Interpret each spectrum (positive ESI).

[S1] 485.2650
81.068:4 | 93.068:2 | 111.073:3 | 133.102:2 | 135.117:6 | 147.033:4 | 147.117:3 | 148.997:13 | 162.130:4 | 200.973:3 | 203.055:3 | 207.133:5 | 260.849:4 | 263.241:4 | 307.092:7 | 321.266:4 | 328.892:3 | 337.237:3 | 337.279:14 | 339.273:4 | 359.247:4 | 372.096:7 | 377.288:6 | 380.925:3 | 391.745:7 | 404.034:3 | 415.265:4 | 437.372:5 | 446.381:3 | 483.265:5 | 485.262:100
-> Tentative composition C23H43NaO7P+. This scan alone may not settle the call. RT = 7.9 min

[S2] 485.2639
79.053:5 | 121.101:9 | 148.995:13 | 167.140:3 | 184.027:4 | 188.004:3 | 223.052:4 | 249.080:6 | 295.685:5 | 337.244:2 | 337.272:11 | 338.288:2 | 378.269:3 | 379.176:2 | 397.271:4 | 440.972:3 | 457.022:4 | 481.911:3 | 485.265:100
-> Tentative composition C23H43NaO7P+. This scan alone may not settle the call. Estimated probability 0.75. RT = 8.0 min.
Assigned peaks: 79.053 C6H7+; 121.101 C9H13+; 167.140 C9H20NaO+; 397.271 C19H42O6P+ loss of C4HNaO; 485.265 C23H43NaO7P+ (precursor)

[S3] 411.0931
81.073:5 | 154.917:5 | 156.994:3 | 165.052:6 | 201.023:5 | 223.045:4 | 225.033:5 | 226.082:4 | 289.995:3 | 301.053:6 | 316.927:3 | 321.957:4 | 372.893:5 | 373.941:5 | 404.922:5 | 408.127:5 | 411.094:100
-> Tentative composition C22H16N2NaO5+. This scan alone may not settle the call. RT = 8.0 min

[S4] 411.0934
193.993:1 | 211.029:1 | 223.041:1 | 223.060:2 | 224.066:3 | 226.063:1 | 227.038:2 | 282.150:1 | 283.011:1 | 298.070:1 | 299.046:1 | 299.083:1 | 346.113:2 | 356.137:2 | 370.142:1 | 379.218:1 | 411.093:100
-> Tentative composition C22H16N2NaO5+. This scan alone may not settle the call. Estimated probability 0.69. RT = 8.0 min.
Assigned peaks: 223.060 C11H11O5+; 224.066 C12H11NNaO2+; 411.093 C22H16N2NaO5+ (precursor)

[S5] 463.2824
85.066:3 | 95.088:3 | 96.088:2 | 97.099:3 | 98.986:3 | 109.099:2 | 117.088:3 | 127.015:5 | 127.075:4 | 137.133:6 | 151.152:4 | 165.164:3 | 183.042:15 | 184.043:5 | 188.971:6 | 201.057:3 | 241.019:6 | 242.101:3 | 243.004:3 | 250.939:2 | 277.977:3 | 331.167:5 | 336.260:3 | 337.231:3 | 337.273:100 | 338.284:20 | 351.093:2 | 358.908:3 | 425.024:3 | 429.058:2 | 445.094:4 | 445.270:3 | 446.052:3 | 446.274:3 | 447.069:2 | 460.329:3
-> Likely CCCCCC=CCC=CCCCCCCCC(=O)OCC(O)COP(=O)(O)OCC or a close isomer (C23H43O7P, [M+H]+). Likely class: Glycerophospholipids. Estimated probability 0.72. RT = 8.0 min.
Candidates for C23H43O7P [M+H]+, with the chance of each: 72% CCCCCC=CCC=CCCCCCCCC(=O)OCC(O)COP(=O)(O)OCC; 28% none of these
Assigned peaks: 127.015 C2H8O4P+; 137.133 C10H17+; 331.167 C16H28O5P+; 337.273 C21H37O3+

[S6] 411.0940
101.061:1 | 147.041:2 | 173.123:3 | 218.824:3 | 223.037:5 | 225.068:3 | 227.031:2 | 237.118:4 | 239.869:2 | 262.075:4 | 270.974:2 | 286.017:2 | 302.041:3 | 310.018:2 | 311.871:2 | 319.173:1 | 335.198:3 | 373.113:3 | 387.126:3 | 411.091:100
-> Tentative composition C22H16N2NaO5+. This scan alone may not settle the call. RT = 8.0 min

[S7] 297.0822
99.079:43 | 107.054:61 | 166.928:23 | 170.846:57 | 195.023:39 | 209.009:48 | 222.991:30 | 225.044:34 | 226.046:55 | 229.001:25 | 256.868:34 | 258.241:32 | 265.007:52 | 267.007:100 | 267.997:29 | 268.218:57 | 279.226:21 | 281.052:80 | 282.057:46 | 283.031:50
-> Likely siloxane background ion. This scan alone may not settle the call. Estimated probability 0.93. RT = 8.0 min

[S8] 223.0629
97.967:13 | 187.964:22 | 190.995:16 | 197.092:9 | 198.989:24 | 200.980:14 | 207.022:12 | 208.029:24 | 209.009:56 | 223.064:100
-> Likely siloxane background ion. This scan alone may not settle the call. Estimated probability 0.93. RT = 8.0 min

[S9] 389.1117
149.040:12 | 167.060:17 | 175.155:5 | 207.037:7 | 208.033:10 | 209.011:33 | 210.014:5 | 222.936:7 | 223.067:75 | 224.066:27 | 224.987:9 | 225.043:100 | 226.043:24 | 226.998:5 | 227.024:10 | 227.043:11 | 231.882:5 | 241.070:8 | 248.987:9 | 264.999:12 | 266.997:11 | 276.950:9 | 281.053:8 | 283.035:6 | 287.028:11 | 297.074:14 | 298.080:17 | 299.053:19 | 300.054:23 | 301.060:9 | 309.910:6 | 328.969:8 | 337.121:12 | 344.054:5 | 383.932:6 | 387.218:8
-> Tentatively Tasquinimod, COc1cccc2c1c(O)c(C(=O)N(C)c1ccc(C(F)(F)F)cc1)c(=O)n2C or a related isomer (C20H17F3N2O4, [M+H-H2O]+). Estimated probability 0.58. RT = 8.0 min.
Assigned peaks: 283.035 C17H6F3O+; 297.074 C15H12F3O3+ loss of C5H4N2; 344.054 C18H9F3NO3+ loss of C2H7N

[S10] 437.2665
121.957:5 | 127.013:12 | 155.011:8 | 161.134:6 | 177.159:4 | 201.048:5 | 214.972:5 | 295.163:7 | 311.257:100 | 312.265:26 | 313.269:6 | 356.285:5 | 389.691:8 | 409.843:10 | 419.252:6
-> Tentative composition C21H42O7P+. Estimated probability 0.59. RT = 8.1 min.
Assigned peaks: 155.011 C3H8O5P+; 311.257 C19H35O3+; 419.252 C21H40O6P+ loss of H2O

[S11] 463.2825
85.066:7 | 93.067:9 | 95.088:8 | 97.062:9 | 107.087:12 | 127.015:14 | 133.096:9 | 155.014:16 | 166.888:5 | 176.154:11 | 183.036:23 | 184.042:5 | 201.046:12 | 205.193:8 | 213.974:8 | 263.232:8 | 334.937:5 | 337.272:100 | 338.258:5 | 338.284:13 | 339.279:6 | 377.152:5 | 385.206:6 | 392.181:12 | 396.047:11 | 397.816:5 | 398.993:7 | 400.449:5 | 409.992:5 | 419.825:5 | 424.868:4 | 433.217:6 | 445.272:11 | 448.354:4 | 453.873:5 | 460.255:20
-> Likely CCCCCC=CCC=CCCCCCCCC(=O)OCC(O)COP(=O)(O)OCC or a close isomer (C23H43O7P, [M+H]+). Estimated probability 0.72. RT = 8.1 min.
Candidates for C23H43O7P [M+H]+, with the chance of each: 72% CCCCCC=CCC=CCCCCCCCC(=O)OCC(O)COP(=O)(O)OCC; 28% none of these
Assigned peaks: 107.087 C8H11+; 127.015 C2H8O4P+; 337.272 C21H37O3+; 445.272 C23H42O6P+ loss of H2O

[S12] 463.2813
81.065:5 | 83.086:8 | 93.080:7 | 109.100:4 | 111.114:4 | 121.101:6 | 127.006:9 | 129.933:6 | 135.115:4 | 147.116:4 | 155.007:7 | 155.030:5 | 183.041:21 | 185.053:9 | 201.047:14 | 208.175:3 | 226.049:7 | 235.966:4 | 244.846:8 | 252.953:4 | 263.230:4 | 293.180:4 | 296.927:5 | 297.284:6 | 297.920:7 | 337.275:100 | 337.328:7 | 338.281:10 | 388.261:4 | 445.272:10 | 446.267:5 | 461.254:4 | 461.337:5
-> Likely CCCCCC=CCC=CCCCCCCCC(=O)OCC(O)COP(=O)(O)OCC or a close isomer (C23H43O7P, [M+H]+). Estimated probability 0.71. RT = 8.1 min.
Candidates for C23H43O7P [M+H]+, with the chance of each: 71% CCCCCC=CCC=CCCCCCCCC(=O)OCC(O)COP(=O)(O)OCC; 29% none of these
Assigned peaks: 83.086 C6H11+; 121.101 C9H13+; 147.116 C11H15+; 183.041 C5H12O5P+; 337.275 C21H37O3+; 445.272 C23H42O6P+ loss of H2O

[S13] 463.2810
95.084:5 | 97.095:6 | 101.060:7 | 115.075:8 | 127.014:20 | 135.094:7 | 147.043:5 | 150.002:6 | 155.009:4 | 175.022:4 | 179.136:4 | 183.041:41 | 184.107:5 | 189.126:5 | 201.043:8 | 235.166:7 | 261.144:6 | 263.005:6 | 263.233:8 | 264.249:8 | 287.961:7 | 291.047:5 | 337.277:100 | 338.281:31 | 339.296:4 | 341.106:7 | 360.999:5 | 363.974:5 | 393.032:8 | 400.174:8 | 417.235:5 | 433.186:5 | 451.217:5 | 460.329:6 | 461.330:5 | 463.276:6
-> Tentative composition C23H44O7P+. RT = 8.1 min

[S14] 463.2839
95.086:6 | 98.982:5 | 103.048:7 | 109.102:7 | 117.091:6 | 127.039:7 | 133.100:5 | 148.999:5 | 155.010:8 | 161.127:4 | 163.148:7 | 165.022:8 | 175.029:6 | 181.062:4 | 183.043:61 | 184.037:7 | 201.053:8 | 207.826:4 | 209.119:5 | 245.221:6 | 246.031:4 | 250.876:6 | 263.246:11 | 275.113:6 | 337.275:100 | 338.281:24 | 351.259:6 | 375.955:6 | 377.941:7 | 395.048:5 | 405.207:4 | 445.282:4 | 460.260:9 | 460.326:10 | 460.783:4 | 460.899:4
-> Likely CCCCCC=CCC=CCCCCCCCC(=O)OCC(O)COP(=O)(O)OCC or a close isomer (C23H43O7P, [M+H]+). Estimated probability 0.71. RT = 8.1 min.
Candidates for C23H43O7P [M+H]+, with the chance of each: 71% CCCCCC=CCC=CCCCCCCCC(=O)OCC(O)COP(=O)(O)OCC; 29% none of these
Assigned peaks: 95.086 C7H11+; 109.102 C8H13+; 117.091 C6H13O2+; 127.039 C6H7O3+; 133.100 C10H13+; 148.999 C4H6O4P+; 155.010 C3H8O5P+; 163.148 C12H19+; 181.062 C6H14O4P+; 183.043 C12H7O2+; 337.275 C21H37O3+

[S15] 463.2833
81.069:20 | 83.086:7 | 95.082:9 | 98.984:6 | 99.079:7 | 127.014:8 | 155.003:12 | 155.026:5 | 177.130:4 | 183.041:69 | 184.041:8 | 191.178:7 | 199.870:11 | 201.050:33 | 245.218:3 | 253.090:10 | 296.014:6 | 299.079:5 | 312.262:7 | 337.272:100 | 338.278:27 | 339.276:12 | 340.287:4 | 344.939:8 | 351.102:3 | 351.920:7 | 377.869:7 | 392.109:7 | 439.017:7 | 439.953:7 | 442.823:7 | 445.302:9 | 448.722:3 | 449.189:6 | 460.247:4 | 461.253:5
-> Tentative composition C23H44O7P+. Estimated probability 0.58. RT = 8.1 min.
Candidates for C23H43O7P [M+H]+, with the chance of each: 38% CCCCCC=CCC=CCCCCCCCC(=O)OCC(O)COP(=O)(O)OCC; 62% none of these
Assigned peaks: 81.069 C6H9+; 83.086 C6H11+; 98.984 H4O4P+; 99.079 C6H11O+; 127.014 C2H8O4P+; 183.041 C5H12O5P+; 191.178 C14H23+; 201.050 C5H14O6P+; 337.272 C21H37O3+

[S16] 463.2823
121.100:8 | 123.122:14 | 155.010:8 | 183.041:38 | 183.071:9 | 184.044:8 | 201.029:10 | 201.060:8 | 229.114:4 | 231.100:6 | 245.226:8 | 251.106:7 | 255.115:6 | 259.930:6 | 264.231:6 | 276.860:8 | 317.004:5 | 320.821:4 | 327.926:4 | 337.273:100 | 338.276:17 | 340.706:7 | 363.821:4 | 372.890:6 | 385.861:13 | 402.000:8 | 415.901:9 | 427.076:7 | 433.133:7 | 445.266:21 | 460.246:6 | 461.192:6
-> Likely CCCCCC=CCC=CCCCCCCCC(=O)OCC(O)COP(=O)(O)OCC or a close isomer (C23H43O7P, [M+H]+). Estimated probability 0.71. RT = 8.1 min.
Candidates for C23H43O7P [M+H]+, with the chance of each: 71% CCCCCC=CCC=CCCCCCCCC(=O)OCC(O)COP(=O)(O)OCC; 29% none of these
Assigned peaks: 121.100 C9H13+; 155.010 C3H8O5P+; 183.041 C5H12O5P+; 201.029 C8H10O4P+; 245.226 C18H29+; 337.273 C21H37O3+

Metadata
Organism or sample type: Citrus medica
MS platform: maXis 4G
Preparation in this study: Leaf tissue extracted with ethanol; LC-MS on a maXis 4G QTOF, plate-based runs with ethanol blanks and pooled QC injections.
Extract: ethanol
Material: leaf
Strain: Citron
Study: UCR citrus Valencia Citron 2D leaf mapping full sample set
